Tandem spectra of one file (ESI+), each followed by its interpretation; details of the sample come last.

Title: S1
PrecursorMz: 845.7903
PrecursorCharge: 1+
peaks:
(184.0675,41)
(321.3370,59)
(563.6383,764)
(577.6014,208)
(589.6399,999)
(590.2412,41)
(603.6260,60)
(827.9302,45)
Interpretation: Ion formula probably C55H105O5+. This ion alone may not settle the call. Much of the strong signal is not assigned to this ion. It comes off at 72.0 min.

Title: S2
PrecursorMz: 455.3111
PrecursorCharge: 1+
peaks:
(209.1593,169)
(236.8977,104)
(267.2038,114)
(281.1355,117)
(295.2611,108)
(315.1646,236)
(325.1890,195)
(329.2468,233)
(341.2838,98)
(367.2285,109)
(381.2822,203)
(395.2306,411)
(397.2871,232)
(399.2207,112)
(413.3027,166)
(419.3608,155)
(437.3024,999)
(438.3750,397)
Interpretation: Ion formula probably C27H44NaO4+. A better scan would help confirm this. It comes off at 81.0 min.

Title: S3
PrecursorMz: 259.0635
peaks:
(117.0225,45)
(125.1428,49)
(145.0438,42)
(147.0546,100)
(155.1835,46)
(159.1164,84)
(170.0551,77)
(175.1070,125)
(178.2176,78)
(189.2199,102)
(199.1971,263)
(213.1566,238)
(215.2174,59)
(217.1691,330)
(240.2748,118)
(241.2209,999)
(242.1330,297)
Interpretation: Formula: undetermined. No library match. It comes off at 78.0 min.

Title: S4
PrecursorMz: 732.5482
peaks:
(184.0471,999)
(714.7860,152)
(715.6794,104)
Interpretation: Ion formula probably C40H79NO8P+. A better scan would help confirm this. Much of the strong signal is not assigned to this ion. It comes off at 78.9 min.

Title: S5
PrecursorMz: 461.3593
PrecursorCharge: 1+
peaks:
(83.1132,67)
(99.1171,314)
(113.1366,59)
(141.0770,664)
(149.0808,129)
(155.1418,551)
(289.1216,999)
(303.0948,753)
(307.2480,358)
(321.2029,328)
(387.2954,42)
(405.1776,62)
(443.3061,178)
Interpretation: Ion formula probably C29H49O4+. Much of the strong signal is not assigned to this ion. It comes off at 73.6 min.

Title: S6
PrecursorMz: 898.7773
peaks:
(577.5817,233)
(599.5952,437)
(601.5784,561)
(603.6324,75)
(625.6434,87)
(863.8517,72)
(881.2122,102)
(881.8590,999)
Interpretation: The ion is C55H105NNaO6+. This ion alone may not settle the call. It comes off at 74.2 min.

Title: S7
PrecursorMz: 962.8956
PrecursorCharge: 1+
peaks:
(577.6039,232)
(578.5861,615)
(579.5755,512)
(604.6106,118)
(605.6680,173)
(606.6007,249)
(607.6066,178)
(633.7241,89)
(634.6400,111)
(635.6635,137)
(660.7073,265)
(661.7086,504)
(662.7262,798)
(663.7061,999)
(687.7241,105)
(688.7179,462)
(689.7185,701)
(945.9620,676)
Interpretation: The ion is C61H118NO6+. The selected precursor is its M+2 isotope peak. It comes off at 72.7 min.

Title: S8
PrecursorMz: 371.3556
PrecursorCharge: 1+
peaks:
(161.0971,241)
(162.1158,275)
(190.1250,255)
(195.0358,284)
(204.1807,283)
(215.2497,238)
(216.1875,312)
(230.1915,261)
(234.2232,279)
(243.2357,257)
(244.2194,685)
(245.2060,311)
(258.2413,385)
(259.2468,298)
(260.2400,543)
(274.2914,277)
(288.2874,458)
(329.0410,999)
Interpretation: Ion formula probably C27H45+. The selected precursor is its M+2 isotope peak. It comes off at 71.9 min.

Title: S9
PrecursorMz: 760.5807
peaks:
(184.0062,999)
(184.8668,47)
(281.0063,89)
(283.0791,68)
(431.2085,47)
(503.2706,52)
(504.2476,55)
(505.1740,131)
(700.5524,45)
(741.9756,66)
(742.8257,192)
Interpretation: Ion formula probably C42H83NO8P+. Class: Glycerophospholipids. Estimated probability 0.88. It comes off at 76.9 min.

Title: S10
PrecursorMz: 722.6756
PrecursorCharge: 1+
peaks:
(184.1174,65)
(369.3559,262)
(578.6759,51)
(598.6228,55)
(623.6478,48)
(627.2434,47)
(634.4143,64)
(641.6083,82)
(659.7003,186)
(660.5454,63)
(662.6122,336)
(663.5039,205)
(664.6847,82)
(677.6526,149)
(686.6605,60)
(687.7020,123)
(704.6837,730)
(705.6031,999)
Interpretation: Ion formula probably C49H88NO2+. Much of the strong signal is not assigned to this ion. It comes off at 73.6 min.

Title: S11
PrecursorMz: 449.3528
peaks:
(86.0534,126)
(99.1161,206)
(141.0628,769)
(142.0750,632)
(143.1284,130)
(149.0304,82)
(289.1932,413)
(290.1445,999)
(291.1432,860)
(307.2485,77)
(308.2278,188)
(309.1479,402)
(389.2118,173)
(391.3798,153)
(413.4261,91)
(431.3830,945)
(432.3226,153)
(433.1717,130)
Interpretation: Fragments with one fitting formula: 143.1284 C6H15N4+, 99.1161 C7H15+. Formula: undetermined. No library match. It comes off at 79.9 min.

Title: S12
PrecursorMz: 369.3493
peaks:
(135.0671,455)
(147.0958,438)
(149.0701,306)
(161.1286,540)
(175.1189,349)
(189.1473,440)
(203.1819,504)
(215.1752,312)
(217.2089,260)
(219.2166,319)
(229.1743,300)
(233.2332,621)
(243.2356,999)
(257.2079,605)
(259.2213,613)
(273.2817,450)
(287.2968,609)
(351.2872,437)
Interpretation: The ion is C27H45+. A better scan would help confirm this. Much of the strong signal is not assigned to this ion. It comes off at 74.3 min.

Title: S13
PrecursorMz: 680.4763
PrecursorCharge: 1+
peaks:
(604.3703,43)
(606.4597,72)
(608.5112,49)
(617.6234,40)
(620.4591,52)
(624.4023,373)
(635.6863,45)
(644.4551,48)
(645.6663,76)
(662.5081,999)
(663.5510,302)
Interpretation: Ion formula probably C42H67NO4P+. This ion alone may not settle the call. Much of the strong signal is not assigned to this ion. It comes off at 76.2 min.

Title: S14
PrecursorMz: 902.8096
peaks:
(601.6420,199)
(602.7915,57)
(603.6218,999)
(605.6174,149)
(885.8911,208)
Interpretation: Ion formula probably C57H108NO6+. It comes off at 72.1 min.

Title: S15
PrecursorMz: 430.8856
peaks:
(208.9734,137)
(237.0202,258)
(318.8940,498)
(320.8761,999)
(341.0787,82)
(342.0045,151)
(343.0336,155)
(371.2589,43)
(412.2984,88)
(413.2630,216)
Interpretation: Likely inorganic or metal-containing ion. A better scan would help confirm this. Estimated probability 0.78. It comes off at 79.8 min.

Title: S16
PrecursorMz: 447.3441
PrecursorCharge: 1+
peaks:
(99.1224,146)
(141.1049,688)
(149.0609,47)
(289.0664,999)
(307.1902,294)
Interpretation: Ion formula probably C28H47O4+. Much of the strong signal is not assigned to this ion. It comes off at 76.3 min.

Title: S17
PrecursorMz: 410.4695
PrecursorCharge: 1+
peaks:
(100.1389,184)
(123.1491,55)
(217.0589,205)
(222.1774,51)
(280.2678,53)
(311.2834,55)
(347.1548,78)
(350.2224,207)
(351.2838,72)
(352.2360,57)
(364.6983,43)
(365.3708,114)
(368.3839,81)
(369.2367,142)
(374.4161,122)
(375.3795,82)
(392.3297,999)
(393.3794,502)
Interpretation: Ion formula probably C28H60N+. Much of the strong signal is not assigned to this ion. It comes off at 76.5 min.

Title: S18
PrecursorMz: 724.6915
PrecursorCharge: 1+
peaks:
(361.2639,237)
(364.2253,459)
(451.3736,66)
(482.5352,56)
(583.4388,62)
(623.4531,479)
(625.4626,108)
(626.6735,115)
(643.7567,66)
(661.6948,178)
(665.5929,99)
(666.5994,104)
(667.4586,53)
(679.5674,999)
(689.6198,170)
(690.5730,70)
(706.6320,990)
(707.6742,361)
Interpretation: Ion formula probably C49H90NO2+. Much of the strong signal is not assigned to this ion. It comes off at 74.5 min.

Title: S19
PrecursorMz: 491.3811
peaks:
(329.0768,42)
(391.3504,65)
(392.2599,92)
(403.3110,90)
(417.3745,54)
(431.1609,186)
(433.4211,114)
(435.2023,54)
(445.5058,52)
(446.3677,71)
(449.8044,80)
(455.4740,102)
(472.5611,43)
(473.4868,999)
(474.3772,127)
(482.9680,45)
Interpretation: Ion formula probably C29H51N2O4+. A better scan would help confirm this. Much of the strong signal is not assigned to this ion. It comes off at 78.2 min.

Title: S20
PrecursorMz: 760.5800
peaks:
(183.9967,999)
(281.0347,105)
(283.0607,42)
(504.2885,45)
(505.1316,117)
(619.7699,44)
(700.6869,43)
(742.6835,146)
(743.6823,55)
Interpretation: The ion is C42H83NO8P+. A better scan would help confirm this. Much of the strong signal is not assigned to this ion. It comes off at 79.1 min.

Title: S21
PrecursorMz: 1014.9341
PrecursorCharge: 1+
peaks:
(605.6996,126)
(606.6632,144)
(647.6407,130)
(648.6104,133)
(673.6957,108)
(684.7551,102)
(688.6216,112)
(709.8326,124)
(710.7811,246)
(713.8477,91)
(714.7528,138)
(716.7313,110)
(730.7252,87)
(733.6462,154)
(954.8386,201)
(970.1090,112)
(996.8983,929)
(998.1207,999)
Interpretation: Ion formula probably C65H124NO6+. It comes off at 72.2 min.

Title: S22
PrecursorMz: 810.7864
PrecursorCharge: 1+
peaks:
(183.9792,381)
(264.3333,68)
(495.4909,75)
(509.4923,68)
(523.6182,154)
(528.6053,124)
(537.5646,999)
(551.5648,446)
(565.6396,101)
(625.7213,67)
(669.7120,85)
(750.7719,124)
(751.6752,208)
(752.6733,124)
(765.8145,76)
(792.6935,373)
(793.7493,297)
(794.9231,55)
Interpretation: Ion formula probably C51H104NO5+. It comes off at 72.0 min.

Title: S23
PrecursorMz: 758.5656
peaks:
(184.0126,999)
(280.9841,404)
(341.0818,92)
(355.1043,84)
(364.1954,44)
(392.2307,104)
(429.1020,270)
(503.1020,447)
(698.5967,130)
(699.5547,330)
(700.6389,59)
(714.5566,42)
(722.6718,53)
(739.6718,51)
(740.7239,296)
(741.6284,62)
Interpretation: Ion formula probably C42H81NO8P+. It comes off at 80.2 min.

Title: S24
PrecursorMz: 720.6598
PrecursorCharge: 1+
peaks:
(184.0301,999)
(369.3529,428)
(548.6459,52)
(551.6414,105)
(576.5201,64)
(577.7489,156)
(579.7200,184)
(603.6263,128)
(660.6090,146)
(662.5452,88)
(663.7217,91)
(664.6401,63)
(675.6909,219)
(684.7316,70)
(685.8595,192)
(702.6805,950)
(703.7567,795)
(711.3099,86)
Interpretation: Ion formula probably C49H86NO2+. It comes off at 73.0 min.

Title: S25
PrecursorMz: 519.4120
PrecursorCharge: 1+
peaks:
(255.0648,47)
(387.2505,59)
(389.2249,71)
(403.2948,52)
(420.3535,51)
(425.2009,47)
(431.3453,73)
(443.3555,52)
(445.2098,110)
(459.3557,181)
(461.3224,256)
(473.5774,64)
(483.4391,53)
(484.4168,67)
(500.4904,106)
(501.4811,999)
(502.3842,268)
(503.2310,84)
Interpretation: Ion formula probably C31H55N2O4+. Much of the strong signal is not assigned to this ion. It comes off at 78.5 min.

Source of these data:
Organism: Mus musculus
Acquired on: LTQ Orbitrap Velos Pro
Study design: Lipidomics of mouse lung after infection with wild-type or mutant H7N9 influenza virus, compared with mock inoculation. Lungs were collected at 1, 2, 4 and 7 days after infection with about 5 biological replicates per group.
Method: lipidomics LC-MS/MS positive mode, LTQ Orbitrap Velos Pro
Material: lung
Time: 7 days
Study: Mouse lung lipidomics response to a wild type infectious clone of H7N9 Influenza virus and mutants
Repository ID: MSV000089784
